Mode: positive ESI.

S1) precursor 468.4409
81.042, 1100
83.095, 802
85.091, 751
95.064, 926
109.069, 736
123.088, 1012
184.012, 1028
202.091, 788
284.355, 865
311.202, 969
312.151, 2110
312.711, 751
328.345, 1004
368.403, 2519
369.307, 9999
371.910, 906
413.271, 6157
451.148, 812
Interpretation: Ion formula C29H58NO3+; adduct and structure open. This scan alone may not settle the call. Much of the strong signal is not assigned to this ion. Observed at 18.2 min.

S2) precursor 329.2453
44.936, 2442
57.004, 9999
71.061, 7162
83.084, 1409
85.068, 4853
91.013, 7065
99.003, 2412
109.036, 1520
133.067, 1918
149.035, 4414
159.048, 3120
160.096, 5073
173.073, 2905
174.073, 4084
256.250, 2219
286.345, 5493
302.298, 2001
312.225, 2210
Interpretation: Tentative composition C20H34NaO2+. This ion alone may not settle the call. Much of the strong signal is not assigned to this ion. Observed at 18.2 min.

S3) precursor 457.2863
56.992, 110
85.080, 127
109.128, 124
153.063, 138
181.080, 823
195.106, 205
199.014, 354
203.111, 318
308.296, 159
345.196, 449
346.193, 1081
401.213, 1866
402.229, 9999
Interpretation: Tentative composition C28H42O3P+. This scan alone may not settle the call. Observed at 18.1 min.

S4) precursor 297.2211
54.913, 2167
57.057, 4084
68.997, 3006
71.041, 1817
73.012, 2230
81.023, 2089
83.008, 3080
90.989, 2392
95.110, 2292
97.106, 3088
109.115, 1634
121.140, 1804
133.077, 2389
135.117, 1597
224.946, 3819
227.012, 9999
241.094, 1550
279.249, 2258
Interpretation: No confident match or formula. Observed at 18.2 min.

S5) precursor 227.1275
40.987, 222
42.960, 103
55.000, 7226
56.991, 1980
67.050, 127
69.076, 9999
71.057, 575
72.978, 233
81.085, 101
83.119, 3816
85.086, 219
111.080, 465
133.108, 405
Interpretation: Ion formula C12H19O4+; adduct and structure open. This scan alone may not settle the call. Much of the strong signal is not assigned to this ion. Observed at 18.1 min.

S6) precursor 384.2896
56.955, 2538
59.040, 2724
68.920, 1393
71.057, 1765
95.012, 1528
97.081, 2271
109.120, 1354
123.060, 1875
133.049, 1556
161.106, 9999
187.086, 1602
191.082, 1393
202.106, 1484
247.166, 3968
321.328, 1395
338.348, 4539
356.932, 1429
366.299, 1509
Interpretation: Unassigned. Observed at 18.1 min.

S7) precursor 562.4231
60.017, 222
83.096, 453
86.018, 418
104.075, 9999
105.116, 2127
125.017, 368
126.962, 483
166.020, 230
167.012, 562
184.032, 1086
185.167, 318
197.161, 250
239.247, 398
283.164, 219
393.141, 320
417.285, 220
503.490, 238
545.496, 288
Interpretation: Tentative composition C30H61NO6P+. Confidence 0.51. Observed at 18.2 min.

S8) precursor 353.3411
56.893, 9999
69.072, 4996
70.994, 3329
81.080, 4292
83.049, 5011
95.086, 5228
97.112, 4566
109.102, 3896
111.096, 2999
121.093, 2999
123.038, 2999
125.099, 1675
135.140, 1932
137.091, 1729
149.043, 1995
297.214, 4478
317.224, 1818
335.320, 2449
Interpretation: Unassigned. Observed at 18.2 min.

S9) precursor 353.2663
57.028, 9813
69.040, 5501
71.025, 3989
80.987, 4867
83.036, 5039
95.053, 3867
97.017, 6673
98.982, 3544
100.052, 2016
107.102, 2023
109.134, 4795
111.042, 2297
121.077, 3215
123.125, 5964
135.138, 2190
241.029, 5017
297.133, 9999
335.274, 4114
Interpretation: Not annotated. Observed at 18.2 min.

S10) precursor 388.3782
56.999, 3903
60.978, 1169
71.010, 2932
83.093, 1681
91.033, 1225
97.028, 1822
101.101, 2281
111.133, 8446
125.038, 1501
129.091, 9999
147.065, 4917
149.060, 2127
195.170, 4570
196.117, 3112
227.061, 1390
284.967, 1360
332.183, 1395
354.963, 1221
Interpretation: Unassigned. Observed at 18.2 min.

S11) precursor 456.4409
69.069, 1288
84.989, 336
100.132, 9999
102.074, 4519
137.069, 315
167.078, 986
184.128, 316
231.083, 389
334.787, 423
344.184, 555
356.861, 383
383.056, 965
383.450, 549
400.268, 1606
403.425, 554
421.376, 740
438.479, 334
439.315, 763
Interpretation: Tentative composition C28H58NO3+. Much of the strong signal is not assigned to this ion. Observed at 18.1 min.

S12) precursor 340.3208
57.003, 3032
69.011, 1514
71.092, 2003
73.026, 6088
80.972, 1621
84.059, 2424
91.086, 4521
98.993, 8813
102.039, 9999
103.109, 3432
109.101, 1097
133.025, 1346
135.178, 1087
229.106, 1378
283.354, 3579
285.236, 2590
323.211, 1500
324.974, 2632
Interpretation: Ion formula C21H42NO2+; adduct and structure open. This scan alone may not settle the call. Much of the strong signal is not assigned to this ion. Observed at 18.1 min.

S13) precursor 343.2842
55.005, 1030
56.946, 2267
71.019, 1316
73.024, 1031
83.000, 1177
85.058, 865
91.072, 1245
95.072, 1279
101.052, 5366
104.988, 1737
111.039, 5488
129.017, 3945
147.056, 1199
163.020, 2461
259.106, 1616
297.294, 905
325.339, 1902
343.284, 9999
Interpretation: Ion formula C20H39O4+; adduct and structure open. This scan alone may not settle the call. Much of the strong signal is not assigned to this ion. Observed at 18.2 min.

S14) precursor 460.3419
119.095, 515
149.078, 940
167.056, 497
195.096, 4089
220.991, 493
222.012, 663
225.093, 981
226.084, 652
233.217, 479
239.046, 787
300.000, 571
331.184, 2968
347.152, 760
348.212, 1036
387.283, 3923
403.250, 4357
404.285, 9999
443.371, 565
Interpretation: Tentative composition C28H46NO4+. Much of the strong signal is not assigned to this ion. Observed at 18.2 min.

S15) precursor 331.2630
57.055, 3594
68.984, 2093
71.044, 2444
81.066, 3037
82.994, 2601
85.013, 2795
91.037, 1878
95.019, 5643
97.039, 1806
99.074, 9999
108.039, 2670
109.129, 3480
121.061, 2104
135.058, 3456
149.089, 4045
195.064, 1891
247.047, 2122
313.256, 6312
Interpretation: Unassigned. Observed at 18.1 min.

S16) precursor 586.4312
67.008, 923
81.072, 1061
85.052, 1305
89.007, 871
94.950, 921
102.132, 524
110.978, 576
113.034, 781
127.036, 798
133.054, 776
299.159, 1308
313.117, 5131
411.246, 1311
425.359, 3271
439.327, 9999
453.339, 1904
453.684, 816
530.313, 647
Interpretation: Tentative composition C32H60NO8+. This scan alone may not settle the call. Observed at 18.1 min.

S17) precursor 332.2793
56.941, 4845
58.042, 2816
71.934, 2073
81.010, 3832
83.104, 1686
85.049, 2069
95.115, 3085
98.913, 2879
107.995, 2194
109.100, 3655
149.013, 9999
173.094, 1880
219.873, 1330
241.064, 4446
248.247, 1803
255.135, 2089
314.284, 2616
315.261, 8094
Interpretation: Tentative composition C18H38NO4+. Much of the strong signal is not assigned to this ion. Observed at 18.1 min.

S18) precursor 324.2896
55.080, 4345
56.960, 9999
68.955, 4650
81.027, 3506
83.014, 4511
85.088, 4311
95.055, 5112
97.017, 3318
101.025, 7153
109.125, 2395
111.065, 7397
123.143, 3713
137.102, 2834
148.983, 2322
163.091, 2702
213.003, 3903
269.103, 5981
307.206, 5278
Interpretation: Tentative composition C20H38NO2+. Much of the strong signal is not assigned to this ion. Observed at 18.2 min.

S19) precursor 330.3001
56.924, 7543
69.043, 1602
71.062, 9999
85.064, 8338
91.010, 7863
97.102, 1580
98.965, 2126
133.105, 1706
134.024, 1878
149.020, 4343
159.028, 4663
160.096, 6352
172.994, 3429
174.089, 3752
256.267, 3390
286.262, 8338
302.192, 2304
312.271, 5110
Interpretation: Tentative composition C19H40NO3+. Much of the strong signal is not assigned to this ion. Observed at 18.2 min.

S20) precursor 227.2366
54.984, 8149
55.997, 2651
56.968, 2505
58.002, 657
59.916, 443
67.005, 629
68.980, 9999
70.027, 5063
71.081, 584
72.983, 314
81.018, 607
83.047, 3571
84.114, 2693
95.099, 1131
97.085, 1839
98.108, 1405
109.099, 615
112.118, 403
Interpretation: Ion formula C15H31O+; adduct and structure open. This scan alone may not settle the call. Much of the strong signal is not assigned to this ion. Observed at 18.1 min.

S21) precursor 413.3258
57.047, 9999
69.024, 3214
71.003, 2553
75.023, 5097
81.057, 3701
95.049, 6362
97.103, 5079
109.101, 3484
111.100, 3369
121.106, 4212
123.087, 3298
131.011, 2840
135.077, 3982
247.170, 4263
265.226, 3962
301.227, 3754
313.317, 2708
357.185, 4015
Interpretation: Tentative composition C24H45O5+. Much of the strong signal is not assigned to this ion. Observed at 18.2 min.

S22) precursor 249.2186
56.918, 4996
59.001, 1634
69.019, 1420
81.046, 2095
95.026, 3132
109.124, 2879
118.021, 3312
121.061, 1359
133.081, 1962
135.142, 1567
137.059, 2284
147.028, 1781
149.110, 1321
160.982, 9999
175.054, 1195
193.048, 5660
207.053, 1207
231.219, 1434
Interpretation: Ion formula C15H30NaO+; adduct and structure open. This ion alone may not settle the call. Much of the strong signal is not assigned to this ion. Observed at 18.2 min.

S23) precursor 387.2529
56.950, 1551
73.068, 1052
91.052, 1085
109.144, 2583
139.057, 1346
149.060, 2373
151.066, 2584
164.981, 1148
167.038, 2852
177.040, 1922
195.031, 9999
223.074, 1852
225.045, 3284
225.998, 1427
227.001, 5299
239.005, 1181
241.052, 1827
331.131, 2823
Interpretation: Tentative composition C24H35O4+. Much of the strong signal is not assigned to this ion. Observed at 18.2 min.

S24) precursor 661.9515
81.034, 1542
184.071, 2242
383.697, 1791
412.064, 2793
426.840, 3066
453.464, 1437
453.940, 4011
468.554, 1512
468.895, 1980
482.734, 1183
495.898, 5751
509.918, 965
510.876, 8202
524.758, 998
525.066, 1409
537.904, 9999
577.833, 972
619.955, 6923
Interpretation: Reads as inorganic or metal-containing ion. Confidence 0.65. Observed at 18.1 min.

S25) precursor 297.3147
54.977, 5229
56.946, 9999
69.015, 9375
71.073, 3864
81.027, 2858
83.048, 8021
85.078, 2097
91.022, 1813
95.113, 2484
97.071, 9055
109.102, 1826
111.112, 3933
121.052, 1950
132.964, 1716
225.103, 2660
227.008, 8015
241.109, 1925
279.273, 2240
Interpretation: Tentative composition C20H41O+. This scan alone may not settle the call. Much of the strong signal is not assigned to this ion. Observed at 18.1 min.

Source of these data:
Species: Homo sapiens
MS platform: Orbitrap Eclipse
Material: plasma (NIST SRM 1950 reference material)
Method: MS/MS in quadrupole linear ion trap
Study: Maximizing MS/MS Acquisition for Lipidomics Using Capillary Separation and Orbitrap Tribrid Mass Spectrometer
